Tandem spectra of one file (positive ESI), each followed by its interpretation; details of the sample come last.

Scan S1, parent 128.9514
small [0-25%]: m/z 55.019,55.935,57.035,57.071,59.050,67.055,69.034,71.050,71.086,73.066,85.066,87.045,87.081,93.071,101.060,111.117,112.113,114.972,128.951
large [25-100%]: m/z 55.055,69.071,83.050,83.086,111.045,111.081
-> Best ion formula, uncertain: C2H3Cl2O2+. This spectrum alone may not be enough to confirm it. Some main peaks are unassigned, so the spectrum may be mixed. RT 453 s.

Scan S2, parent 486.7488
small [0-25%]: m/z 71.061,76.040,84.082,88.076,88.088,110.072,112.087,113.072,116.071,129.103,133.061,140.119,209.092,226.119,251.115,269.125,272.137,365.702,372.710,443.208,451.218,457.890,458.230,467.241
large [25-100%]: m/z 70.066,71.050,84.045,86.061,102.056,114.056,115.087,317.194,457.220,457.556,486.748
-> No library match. No formula scored well. Small ions: 140.119 C7H14N3+, 116.071 C5H10NO2+, 115.087 C5H11N2O+, 114.056 C5H8NO2+, 113.072 C5H9N2O+, 112.087 C5H10N3+, 110.072 C5H8N3+, 102.056 C4H8NO2+, 88.088 C3H10N3+, 88.076 C4H10NO+, 86.061 C4H8NO+, 84.082 C5H10N+, 84.045 C4H6NO+, 76.040 C2H6NO2+, 71.061 C3H7N2+, 71.050 C4H7O+, 70.066 C4H8N+. RT 453 s.

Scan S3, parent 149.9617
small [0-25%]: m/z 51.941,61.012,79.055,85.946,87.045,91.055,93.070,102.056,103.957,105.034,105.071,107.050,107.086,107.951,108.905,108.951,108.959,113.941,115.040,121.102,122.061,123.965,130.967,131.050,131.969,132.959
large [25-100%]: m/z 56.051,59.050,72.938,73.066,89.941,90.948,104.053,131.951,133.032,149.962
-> Reads as inorganic or metal-containing ion. Estimated probability 0.80. RT 453 s.

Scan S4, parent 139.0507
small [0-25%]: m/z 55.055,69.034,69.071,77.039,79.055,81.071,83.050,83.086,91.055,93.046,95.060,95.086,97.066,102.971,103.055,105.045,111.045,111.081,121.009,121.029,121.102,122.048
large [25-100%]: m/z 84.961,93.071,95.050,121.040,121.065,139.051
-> C6H7N2O2+; most likely C6H6N2O2 as [M+H]+. No structure assigned. Some main peaks are unassigned, so the spectrum may be mixed. RT 455 s.

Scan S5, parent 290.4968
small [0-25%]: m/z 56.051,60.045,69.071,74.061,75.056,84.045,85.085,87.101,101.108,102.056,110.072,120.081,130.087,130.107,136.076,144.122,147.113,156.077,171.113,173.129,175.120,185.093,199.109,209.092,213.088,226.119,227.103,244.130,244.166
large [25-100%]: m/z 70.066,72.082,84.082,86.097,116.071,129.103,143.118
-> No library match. No formula scored well. Small ions: 86.097 C5H12N+, 84.082 C5H10N+, 84.045 C4H6NO+, 75.056 C2H7N2O+, 72.082 C4H10N+, 70.066 C4H8N+, 69.071 C5H9+, 60.045 C2H6NO+. RT 457 s.

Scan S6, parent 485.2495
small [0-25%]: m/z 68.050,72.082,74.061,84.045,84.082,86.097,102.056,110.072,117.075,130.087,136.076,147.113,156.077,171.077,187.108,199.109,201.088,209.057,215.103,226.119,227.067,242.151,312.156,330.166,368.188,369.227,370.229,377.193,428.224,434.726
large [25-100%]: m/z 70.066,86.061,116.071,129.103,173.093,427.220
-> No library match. No formula scored well. Small ions: 173.093 C7H13N2O3+, 171.077 C7H11N2O3+, 129.103 C6H13N2O+, 116.071 C5H10NO2+, 110.072 C5H8N3+, 102.056 C4H8NO2+, 86.097 C5H12N+, 86.061 C4H8NO+, 84.082 C5H10N+, 84.045 C4H6NO+, 74.061 C3H8NO+, 72.082 C4H10N+, 70.066 C4H8N+, 68.050 C4H6N+. RT 459 s.

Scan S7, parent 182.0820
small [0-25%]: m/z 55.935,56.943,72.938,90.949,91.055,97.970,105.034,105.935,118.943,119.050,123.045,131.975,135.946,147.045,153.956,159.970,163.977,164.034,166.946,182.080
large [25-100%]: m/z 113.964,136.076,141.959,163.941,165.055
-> The ion is C9H12NO3+. Some main peaks are unassigned, so the spectrum may be mixed. RT 461 s.

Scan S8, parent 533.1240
small [0-25%]: m/z 81.034 [C5H5O+],161.060,192.077 [C9H10N3O2+]
large [25-100%]: m/z 112.051 [C4H6N3O+]
-> Best ion formula, uncertain: C18H26N6O9PS+. Estimated probability 0.50. RT 463 s.
Possible structures for C18H25N6O9PS [M+H]+ (probability): 0.43 Nc1ccn(C2CC(O)C(COP(O)(=S)OC3CC(n4ccc(N)nc4=O)OC3CO)O2)c(=O)n1; 0.57 other

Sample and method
Source: Mus musculus
MS platform: Q-Exactive
Study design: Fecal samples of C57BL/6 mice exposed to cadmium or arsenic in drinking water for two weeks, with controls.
Material: feces
Medium: drinking water
Time: 2 weeks exposure
Strain: C57BL/6
Method: nanoLC Q-Exactive positive DDA
Title: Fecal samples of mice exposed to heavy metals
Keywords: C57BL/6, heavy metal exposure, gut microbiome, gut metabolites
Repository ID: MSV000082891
